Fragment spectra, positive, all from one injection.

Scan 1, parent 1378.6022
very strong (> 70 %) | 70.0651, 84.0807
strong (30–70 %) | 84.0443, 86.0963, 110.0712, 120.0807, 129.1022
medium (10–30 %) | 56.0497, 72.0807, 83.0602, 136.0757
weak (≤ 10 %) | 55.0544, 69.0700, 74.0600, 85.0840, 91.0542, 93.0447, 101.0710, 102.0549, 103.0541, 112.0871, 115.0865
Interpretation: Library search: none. No formula scored well. Small ions: 136.0757 C8H10NO+, 129.1022 C6H13N2O+, 120.0807 C8H10N+, 110.0712 C5H8N3+, 103.0541 C8H7+, 102.0549 C4H8NO2+, 101.0710 C4H9N2O+, 93.0447 C5H5N2+, 91.0542 C7H7+, 86.0963 C5H12N+, 84.0807 C5H10N+, 84.0443 C4H6NO+, 83.0602 C4H7N2+, 74.0600 C3H8NO+, 72.0807 C4H10N+, 70.0651 C4H8N+, 69.0700 C5H9+, 56.0497 C3H6N+, 55.0544 C4H7+. RT 4.9 min.

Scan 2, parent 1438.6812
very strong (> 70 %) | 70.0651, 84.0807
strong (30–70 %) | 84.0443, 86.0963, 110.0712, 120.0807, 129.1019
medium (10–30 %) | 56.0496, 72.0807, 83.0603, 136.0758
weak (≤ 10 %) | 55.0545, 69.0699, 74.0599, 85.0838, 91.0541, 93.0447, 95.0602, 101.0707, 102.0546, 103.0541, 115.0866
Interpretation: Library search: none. No formula scored well. Small ions: 136.0758 C8H10NO+, 129.1019 C6H13N2O+, 120.0807 C8H10N+, 115.0866 C5H11N2O+, 110.0712 C5H8N3+, 103.0541 C8H7+, 102.0546 C4H8NO2+, 101.0707 C4H9N2O+, 93.0447 C5H5N2+, 91.0541 C7H7+, 86.0963 C5H12N+, 84.0807 C5H10N+, 84.0443 C4H6NO+, 83.0603 C4H7N2+, 72.0807 C4H10N+, 70.0651 C4H8N+, 69.0699 C5H9+, 56.0496 C3H6N+, 55.0545 C4H7+. RT 5.1 min.

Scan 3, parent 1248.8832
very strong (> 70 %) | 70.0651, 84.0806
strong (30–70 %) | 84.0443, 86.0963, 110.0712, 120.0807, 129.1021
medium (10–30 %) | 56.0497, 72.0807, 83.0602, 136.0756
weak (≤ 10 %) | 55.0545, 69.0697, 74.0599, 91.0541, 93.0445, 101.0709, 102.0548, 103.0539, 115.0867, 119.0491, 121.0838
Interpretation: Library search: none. No formula scored well. Small ions: 136.0756 C8H10NO+, 129.1021 C6H13N2O+, 120.0807 C8H10N+, 110.0712 C5H8N3+, 103.0539 C8H7+, 102.0548 C4H8NO2+, 101.0709 C4H9N2O+, 93.0445 C5H5N2+, 91.0541 C7H7+, 86.0963 C5H12N+, 84.0806 C5H10N+, 84.0443 C4H6NO+, 83.0602 C4H7N2+, 74.0599 C3H8NO+, 72.0807 C4H10N+, 70.0651 C4H8N+, 56.0497 C3H6N+, 55.0545 C4H7+. RT 4.8 min.

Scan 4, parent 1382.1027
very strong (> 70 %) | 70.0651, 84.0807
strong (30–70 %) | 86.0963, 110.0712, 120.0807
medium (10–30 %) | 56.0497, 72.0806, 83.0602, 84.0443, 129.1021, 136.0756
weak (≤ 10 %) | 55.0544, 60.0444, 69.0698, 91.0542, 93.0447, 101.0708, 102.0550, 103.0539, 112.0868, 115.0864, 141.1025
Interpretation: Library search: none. No formula scored well. Small ions: 141.1025 C7H13N2O+, 136.0756 C8H10NO+, 129.1021 C6H13N2O+, 120.0807 C8H10N+, 115.0864 C5H11N2O+, 112.0868 C5H10N3+, 110.0712 C5H8N3+, 103.0539 C8H7+, 102.0550 C4H8NO2+, 101.0708 C4H9N2O+, 93.0447 C5H5N2+, 91.0542 C7H7+, 86.0963 C5H12N+, 84.0807 C5H10N+, 84.0443 C4H6NO+, 83.0602 C4H7N2+, 72.0806 C4H10N+, 70.0651 C4H8N+, 69.0698 C5H9+, 56.0497 C3H6N+, 55.0544 C4H7+. RT 5.2 min.

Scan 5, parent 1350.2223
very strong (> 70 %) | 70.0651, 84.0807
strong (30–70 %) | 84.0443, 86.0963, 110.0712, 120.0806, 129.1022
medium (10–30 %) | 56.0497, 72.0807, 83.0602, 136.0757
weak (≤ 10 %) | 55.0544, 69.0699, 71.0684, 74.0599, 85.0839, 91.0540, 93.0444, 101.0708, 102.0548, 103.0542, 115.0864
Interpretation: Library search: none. No formula scored well. Small ions: 136.0757 C8H10NO+, 129.1022 C6H13N2O+, 120.0806 C8H10N+, 115.0864 C5H11N2O+, 110.0712 C5H8N3+, 103.0542 C8H7+, 102.0548 C4H8NO2+, 101.0708 C4H9N2O+, 93.0444 C5H5N2+, 91.0540 C7H7+, 86.0963 C5H12N+, 84.0807 C5H10N+, 84.0443 C4H6NO+, 83.0602 C4H7N2+, 74.0599 C3H8NO+, 72.0807 C4H10N+, 70.0651 C4H8N+, 69.0699 C5H9+, 56.0497 C3H6N+, 55.0544 C4H7+. RT 5.0 min.

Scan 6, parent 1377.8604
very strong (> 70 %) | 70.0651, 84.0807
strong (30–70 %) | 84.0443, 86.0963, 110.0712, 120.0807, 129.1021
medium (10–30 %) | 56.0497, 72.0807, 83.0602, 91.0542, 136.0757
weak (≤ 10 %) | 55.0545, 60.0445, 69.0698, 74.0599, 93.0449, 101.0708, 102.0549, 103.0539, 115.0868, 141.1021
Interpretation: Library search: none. No formula scored well. Small ions: 136.0757 C8H10NO+, 129.1021 C6H13N2O+, 120.0807 C8H10N+, 110.0712 C5H8N3+, 103.0539 C8H7+, 102.0549 C4H8NO2+, 101.0708 C4H9N2O+, 93.0449 C5H5N2+, 91.0542 C7H7+, 86.0963 C5H12N+, 84.0807 C5H10N+, 84.0443 C4H6NO+, 83.0602 C4H7N2+, 74.0599 C3H8NO+, 72.0807 C4H10N+, 70.0651 C4H8N+, 56.0497 C3H6N+, 55.0545 C4H7+. RT 4.8 min.

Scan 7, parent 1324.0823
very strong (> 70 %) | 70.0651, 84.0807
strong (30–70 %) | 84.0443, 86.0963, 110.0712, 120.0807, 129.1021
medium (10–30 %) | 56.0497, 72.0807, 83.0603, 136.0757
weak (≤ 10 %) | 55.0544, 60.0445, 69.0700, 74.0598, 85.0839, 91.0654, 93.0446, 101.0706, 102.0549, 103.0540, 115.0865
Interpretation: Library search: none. No formula scored well. Small ions: 136.0757 C8H10NO+, 129.1021 C6H13N2O+, 120.0807 C8H10N+, 115.0865 C5H11N2O+, 110.0712 C5H8N3+, 103.0540 C8H7+, 102.0549 C4H8NO2+, 101.0706 C4H9N2O+, 86.0963 C5H12N+, 84.0807 C5H10N+, 84.0443 C4H6NO+, 83.0603 C4H7N2+, 72.0807 C4H10N+, 70.0651 C4H8N+, 56.0497 C3H6N+, 55.0544 C4H7+. RT 4.8 min.

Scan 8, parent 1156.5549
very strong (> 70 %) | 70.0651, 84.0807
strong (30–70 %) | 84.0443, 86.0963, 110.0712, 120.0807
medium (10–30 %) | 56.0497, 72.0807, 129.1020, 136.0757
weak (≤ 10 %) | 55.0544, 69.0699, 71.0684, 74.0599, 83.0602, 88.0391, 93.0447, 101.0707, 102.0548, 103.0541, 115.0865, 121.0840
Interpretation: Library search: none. No formula scored well. Small ions: 136.0757 C8H10NO+, 129.1020 C6H13N2O+, 120.0807 C8H10N+, 110.0712 C5H8N3+, 103.0541 C8H7+, 102.0548 C4H8NO2+, 101.0707 C4H9N2O+, 93.0447 C5H5N2+, 86.0963 C5H12N+, 84.0807 C5H10N+, 84.0443 C4H6NO+, 83.0602 C4H7N2+, 74.0599 C3H8NO+, 72.0807 C4H10N+, 70.0651 C4H8N+, 56.0497 C3H6N+, 55.0544 C4H7+. RT 4.8 min.

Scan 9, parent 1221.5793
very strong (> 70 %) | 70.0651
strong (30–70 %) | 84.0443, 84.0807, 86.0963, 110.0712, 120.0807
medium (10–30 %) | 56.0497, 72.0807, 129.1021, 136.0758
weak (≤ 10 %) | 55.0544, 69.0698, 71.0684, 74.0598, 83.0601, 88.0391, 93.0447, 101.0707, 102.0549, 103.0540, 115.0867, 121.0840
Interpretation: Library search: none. No formula scored well. Small ions: 136.0758 C8H10NO+, 129.1021 C6H13N2O+, 120.0807 C8H10N+, 110.0712 C5H8N3+, 103.0540 C8H7+, 102.0549 C4H8NO2+, 101.0707 C4H9N2O+, 93.0447 C5H5N2+, 86.0963 C5H12N+, 84.0807 C5H10N+, 84.0443 C4H6NO+, 83.0601 C4H7N2+, 74.0598 C3H8NO+, 72.0807 C4H10N+, 70.0651 C4H8N+, 56.0497 C3H6N+, 55.0544 C4H7+. RT 4.9 min.

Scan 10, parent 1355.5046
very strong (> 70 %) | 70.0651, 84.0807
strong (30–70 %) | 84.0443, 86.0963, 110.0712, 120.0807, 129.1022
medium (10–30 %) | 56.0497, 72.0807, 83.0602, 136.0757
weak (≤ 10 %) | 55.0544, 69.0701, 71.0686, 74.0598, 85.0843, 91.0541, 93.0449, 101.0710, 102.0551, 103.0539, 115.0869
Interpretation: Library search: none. No formula scored well. Small ions: 136.0757 C8H10NO+, 129.1022 C6H13N2O+, 120.0807 C8H10N+, 110.0712 C5H8N3+, 103.0539 C8H7+, 101.0710 C4H9N2O+, 91.0541 C7H7+, 86.0963 C5H12N+, 84.0807 C5H10N+, 84.0443 C4H6NO+, 83.0602 C4H7N2+, 74.0598 C3H8NO+, 72.0807 C4H10N+, 70.0651 C4H8N+, 56.0497 C3H6N+, 55.0544 C4H7+. RT 4.8 min.

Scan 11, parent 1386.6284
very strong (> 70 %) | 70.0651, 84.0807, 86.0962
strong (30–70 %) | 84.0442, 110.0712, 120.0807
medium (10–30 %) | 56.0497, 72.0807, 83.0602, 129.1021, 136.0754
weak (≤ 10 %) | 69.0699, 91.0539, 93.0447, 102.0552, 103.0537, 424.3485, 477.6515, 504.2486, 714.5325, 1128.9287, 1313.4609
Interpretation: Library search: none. No formula scored well. Small ions: 136.0754 C8H10NO+, 129.1021 C6H13N2O+, 120.0807 C8H10N+, 110.0712 C5H8N3+, 103.0537 C8H7+, 102.0552 C4H8NO2+, 93.0447 C5H5N2+, 86.0962 C5H12N+, 84.0807 C5H10N+, 84.0442 C4H6NO+, 83.0602 C4H7N2+, 72.0807 C4H10N+, 70.0651 C4H8N+, 69.0699 C5H9+, 56.0497 C3H6N+. RT 4.7 min.

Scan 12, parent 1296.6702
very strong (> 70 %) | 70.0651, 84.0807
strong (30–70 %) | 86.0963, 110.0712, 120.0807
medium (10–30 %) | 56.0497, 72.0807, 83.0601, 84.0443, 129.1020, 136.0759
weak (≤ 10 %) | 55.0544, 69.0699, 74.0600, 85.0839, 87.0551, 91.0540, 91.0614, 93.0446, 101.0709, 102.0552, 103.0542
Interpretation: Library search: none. No formula scored well. Small ions: 136.0759 C8H10NO+, 129.1020 C6H13N2O+, 120.0807 C8H10N+, 110.0712 C5H8N3+, 101.0709 C4H9N2O+, 91.0540 C7H7+, 86.0963 C5H12N+, 84.0807 C5H10N+, 84.0443 C4H6NO+, 83.0601 C4H7N2+, 74.0600 C3H8NO+, 72.0807 C4H10N+, 70.0651 C4H8N+, 69.0699 C5H9+, 56.0497 C3H6N+, 55.0544 C4H7+. RT 5.1 min.

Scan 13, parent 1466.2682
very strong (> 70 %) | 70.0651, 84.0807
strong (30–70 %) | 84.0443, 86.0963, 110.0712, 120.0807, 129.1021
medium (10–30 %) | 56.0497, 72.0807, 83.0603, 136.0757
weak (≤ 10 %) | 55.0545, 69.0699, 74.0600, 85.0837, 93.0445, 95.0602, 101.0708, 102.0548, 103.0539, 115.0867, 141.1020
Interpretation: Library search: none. No formula scored well. Small ions: 136.0757 C8H10NO+, 129.1021 C6H13N2O+, 120.0807 C8H10N+, 115.0867 C5H11N2O+, 110.0712 C5H8N3+, 103.0539 C8H7+, 102.0548 C4H8NO2+, 101.0708 C4H9N2O+, 93.0445 C5H5N2+, 86.0963 C5H12N+, 84.0807 C5H10N+, 84.0443 C4H6NO+, 83.0603 C4H7N2+, 74.0600 C3H8NO+, 72.0807 C4H10N+, 70.0651 C4H8N+, 56.0497 C3H6N+, 55.0545 C4H7+. RT 4.9 min.

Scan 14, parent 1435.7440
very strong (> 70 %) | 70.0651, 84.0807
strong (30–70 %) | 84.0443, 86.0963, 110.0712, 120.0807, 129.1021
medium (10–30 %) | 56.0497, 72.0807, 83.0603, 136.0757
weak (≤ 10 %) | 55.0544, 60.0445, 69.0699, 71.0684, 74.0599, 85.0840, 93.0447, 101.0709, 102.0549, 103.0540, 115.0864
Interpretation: Best ion formula, uncertain: C68H103N14O20+. Another ion of the same compound would help confirm this. RT 4.9 min.
Peak formulas, by exact mass: 136.0757 C8H10NO+; 129.1021 C6H13N2O+; 120.0807 C8H10N+; 115.0864 C5H11N2O+; 110.0712 C5H8N3+; 103.0540 C8H7+; 102.0549 C4H8NO2+; 101.0709 C4H9N2O+; 93.0447 C5H5N2+; 86.0963 C5H12N+; 84.0807 C5H10N+; 84.0443 C4H6NO+; 83.0603 C4H7N2+; 74.0599 C3H8NO+; 72.0807 C4H10N+; 70.0651 C4H8N+; 69.0699 C5H9+; 60.0445 C2H6NO+; 56.0497 C3H6N+; 55.0544 C4H7+

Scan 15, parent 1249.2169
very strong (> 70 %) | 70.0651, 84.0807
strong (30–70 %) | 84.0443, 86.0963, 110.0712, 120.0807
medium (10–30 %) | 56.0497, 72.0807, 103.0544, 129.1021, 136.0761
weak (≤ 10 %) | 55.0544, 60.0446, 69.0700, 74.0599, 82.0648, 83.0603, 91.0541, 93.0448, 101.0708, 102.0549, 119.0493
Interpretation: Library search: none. No formula scored well. Small ions: 129.1021 C6H13N2O+, 120.0807 C8H10N+, 110.0712 C5H8N3+, 103.0544 C8H7+, 102.0549 C4H8NO2+, 101.0708 C4H9N2O+, 91.0541 C7H7+, 86.0963 C5H12N+, 84.0807 C5H10N+, 84.0443 C4H6NO+, 83.0603 C4H7N2+, 74.0599 C3H8NO+, 72.0807 C4H10N+, 70.0651 C4H8N+, 56.0497 C3H6N+, 55.0544 C4H7+. RT 4.9 min.

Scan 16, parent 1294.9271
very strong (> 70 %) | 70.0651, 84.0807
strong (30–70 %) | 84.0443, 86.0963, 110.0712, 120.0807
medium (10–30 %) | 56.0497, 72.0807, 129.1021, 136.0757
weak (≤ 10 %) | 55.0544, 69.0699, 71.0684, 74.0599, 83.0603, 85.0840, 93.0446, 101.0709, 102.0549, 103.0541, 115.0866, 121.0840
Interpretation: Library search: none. No formula scored well. Small ions: 136.0757 C8H10NO+, 129.1021 C6H13N2O+, 120.0807 C8H10N+, 115.0866 C5H11N2O+, 110.0712 C5H8N3+, 103.0541 C8H7+, 102.0549 C4H8NO2+, 101.0709 C4H9N2O+, 93.0446 C5H5N2+, 86.0963 C5H12N+, 84.0807 C5H10N+, 84.0443 C4H6NO+, 83.0603 C4H7N2+, 74.0599 C3H8NO+, 72.0807 C4H10N+, 70.0651 C4H8N+, 69.0699 C5H9+, 56.0497 C3H6N+, 55.0544 C4H7+. RT 4.8 min.

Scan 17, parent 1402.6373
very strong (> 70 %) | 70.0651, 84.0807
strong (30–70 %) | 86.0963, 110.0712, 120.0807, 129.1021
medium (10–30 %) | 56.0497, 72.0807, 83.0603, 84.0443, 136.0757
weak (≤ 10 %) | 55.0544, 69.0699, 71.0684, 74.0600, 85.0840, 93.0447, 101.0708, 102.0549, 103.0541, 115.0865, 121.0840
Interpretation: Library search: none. No formula scored well. Small ions: 136.0757 C8H10NO+, 129.1021 C6H13N2O+, 120.0807 C8H10N+, 110.0712 C5H8N3+, 103.0541 C8H7+, 102.0549 C4H8NO2+, 101.0708 C4H9N2O+, 93.0447 C5H5N2+, 86.0963 C5H12N+, 84.0807 C5H10N+, 84.0443 C4H6NO+, 83.0603 C4H7N2+, 74.0600 C3H8NO+, 72.0807 C4H10N+, 70.0651 C4H8N+, 69.0699 C5H9+, 56.0497 C3H6N+, 55.0544 C4H7+. RT 4.8 min.

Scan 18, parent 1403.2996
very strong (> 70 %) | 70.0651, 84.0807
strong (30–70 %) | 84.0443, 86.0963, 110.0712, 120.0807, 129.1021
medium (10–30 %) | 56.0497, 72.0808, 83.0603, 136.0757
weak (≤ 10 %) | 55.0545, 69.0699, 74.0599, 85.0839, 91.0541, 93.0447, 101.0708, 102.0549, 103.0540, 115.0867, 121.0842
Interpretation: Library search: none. No formula scored well. Small ions: 136.0757 C8H10NO+, 129.1021 C6H13N2O+, 120.0807 C8H10N+, 110.0712 C5H8N3+, 103.0540 C8H7+, 102.0549 C4H8NO2+, 101.0708 C4H9N2O+, 93.0447 C5H5N2+, 91.0541 C7H7+, 86.0963 C5H12N+, 84.0807 C5H10N+, 84.0443 C4H6NO+, 83.0603 C4H7N2+, 74.0599 C3H8NO+, 72.0808 C4H10N+, 70.0651 C4H8N+, 56.0497 C3H6N+, 55.0545 C4H7+. RT 5.0 min.

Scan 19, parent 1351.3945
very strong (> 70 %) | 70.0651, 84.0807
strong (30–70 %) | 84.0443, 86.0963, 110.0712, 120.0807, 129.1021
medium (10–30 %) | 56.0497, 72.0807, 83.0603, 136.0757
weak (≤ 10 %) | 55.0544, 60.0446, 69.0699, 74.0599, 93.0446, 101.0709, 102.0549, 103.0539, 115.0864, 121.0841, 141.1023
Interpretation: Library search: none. No formula scored well. Small ions: 136.0757 C8H10NO+, 129.1021 C6H13N2O+, 120.0807 C8H10N+, 110.0712 C5H8N3+, 103.0539 C8H7+, 102.0549 C4H8NO2+, 101.0709 C4H9N2O+, 93.0446 C5H5N2+, 86.0963 C5H12N+, 84.0807 C5H10N+, 84.0443 C4H6NO+, 83.0603 C4H7N2+, 72.0807 C4H10N+, 70.0651 C4H8N+, 56.0497 C3H6N+, 55.0544 C4H7+. RT 4.8 min.

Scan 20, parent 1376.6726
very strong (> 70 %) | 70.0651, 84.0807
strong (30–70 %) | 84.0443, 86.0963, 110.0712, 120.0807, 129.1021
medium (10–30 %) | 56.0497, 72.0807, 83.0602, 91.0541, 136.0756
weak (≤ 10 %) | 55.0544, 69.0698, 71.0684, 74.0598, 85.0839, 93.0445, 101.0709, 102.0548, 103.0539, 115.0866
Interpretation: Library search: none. No formula scored well. Small ions: 136.0756 C8H10NO+, 129.1021 C6H13N2O+, 120.0807 C8H10N+, 115.0866 C5H11N2O+, 110.0712 C5H8N3+, 103.0539 C8H7+, 101.0709 C4H9N2O+, 93.0445 C5H5N2+, 91.0541 C7H7+, 86.0963 C5H12N+, 84.0807 C5H10N+, 84.0443 C4H6NO+, 83.0602 C4H7N2+, 72.0807 C4H10N+, 70.0651 C4H8N+, 69.0698 C5H9+, 56.0497 C3H6N+, 55.0544 C4H7+. RT 5.0 min.

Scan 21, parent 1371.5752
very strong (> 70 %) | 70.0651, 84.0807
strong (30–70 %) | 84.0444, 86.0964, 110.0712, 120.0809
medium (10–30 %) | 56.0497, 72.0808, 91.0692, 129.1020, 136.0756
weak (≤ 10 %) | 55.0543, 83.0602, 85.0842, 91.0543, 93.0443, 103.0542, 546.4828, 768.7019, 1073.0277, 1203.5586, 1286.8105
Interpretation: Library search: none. No formula scored well. Small ions: 136.0756 C8H10NO+, 129.1020 C6H13N2O+, 120.0809 C8H10N+, 110.0712 C5H8N3+, 103.0542 C8H7+, 93.0443 C5H5N2+, 91.0543 C7H7+, 86.0964 C5H12N+, 84.0807 C5H10N+, 84.0444 C4H6NO+, 83.0602 C4H7N2+, 72.0808 C4H10N+, 70.0651 C4H8N+, 56.0497 C3H6N+, 55.0543 C4H7+. RT 4.8 min.

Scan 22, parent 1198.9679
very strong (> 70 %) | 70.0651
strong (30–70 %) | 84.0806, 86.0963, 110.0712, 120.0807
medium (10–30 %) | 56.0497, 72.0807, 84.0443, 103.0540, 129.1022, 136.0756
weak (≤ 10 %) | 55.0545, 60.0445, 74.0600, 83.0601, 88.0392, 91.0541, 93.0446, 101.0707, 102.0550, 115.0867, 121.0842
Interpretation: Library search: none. No formula scored well. Small ions: 136.0756 C8H10NO+, 129.1022 C6H13N2O+, 120.0807 C8H10N+, 110.0712 C5H8N3+, 103.0540 C8H7+, 102.0550 C4H8NO2+, 101.0707 C4H9N2O+, 93.0446 C5H5N2+, 91.0541 C7H7+, 88.0392 C3H6NO2+, 86.0963 C5H12N+, 84.0806 C5H10N+, 84.0443 C4H6NO+, 83.0601 C4H7N2+, 74.0600 C3H8NO+, 72.0807 C4H10N+, 70.0651 C4H8N+, 56.0497 C3H6N+, 55.0545 C4H7+. RT 5.0 min.

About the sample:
Source: Mus musculus
Instrument: Q Exactive
Study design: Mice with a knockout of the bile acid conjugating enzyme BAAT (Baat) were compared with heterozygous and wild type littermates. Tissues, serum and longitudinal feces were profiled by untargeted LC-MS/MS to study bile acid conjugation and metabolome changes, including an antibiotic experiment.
Extract: 70% methanol
Material: blood serum
Genotype: Baat knockout
Title: BAAT knockout mouse metabolome
Keywords: Mouse, bile acid, BAAT
MassIVE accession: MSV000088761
